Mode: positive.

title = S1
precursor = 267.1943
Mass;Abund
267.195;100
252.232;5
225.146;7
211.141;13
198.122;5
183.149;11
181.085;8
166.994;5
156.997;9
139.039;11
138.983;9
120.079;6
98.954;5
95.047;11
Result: Precursor loses C3H6 to 225.146. tR 97 s.

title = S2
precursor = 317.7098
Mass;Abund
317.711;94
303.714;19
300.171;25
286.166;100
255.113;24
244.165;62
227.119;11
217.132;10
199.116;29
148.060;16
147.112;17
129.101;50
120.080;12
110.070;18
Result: No annotation. tR 193 s.

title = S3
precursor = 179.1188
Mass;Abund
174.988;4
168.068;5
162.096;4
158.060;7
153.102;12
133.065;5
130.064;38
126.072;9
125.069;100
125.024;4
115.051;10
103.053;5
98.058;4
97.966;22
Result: Formula candidates: C10H15N2O+ (43% of fragment height). The first would be C10H14N2O as [M+H]+. tR 200 s.

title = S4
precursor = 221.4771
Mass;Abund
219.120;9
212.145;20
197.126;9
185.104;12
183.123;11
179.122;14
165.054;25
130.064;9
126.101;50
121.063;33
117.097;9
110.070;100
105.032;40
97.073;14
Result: No confident match or formula. tR 216 s.

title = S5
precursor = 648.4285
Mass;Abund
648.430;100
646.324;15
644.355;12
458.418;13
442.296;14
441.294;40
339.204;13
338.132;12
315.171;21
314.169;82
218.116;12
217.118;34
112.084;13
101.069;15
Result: Low-mass fragments fit 101.069 C4H9N2O+. tR 234 s.

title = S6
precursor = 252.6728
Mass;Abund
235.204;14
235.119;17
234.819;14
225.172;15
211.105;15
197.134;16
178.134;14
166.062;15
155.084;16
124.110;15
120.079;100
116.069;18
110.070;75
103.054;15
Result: No confident match or formula. tR 235 s.

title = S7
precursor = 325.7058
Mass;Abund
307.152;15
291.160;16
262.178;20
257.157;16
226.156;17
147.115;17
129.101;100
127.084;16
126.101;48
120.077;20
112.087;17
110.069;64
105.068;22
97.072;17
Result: No annotation. tR 238 s.

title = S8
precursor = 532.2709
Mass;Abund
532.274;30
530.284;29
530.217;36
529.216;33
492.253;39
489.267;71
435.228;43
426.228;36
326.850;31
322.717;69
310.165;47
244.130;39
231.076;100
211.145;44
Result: Precursor loses HNCO to 489.267. tR 252 s.

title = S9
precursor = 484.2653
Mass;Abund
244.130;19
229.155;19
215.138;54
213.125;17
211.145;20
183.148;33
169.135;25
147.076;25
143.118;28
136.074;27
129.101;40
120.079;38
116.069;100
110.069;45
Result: Low-mass fragments fit 116.069 C5H10NO2+. tR 322 s.

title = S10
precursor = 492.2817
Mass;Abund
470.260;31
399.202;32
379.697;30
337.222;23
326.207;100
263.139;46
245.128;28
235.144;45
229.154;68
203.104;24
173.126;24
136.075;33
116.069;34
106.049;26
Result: Low-mass fragments fit 116.069 C5H10NO2+, 106.049 C3H8NO3+. tR 335 s.

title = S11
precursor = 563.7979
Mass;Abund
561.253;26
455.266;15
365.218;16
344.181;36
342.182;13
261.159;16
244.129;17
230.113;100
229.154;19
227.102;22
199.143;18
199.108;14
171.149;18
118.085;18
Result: Low-mass fragments fit 118.085 C5H12NO2+. tR 355 s.

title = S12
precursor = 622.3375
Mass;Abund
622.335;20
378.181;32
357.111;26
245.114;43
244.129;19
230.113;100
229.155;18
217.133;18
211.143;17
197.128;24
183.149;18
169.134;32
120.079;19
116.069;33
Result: Low-mass fragments fit 169.134 C9H17N2O+, 116.069 C5H10NO2+. tR 373 s.

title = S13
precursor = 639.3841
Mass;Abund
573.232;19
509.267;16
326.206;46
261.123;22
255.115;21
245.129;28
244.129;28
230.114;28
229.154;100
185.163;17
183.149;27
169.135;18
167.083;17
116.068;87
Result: Low-mass fragments fit 116.068 C5H10NO2+. tR 384 s.

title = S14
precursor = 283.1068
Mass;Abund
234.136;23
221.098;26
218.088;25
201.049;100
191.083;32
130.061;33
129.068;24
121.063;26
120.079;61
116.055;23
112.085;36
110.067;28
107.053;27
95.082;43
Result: Unknown. tR 390 s.

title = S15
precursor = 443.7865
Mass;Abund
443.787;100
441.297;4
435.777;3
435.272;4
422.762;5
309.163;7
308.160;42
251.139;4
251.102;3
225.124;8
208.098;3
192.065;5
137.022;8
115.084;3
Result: Low-mass fragments fit 115.084 C5H11N2O+. tR 409 s.

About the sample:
Sample origin: Photorhabdus
Mass spectrometer: impact
Preparation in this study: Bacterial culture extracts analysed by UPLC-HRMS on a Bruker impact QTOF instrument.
Project: Xenorhabdus Photorhabdus GoetheUni
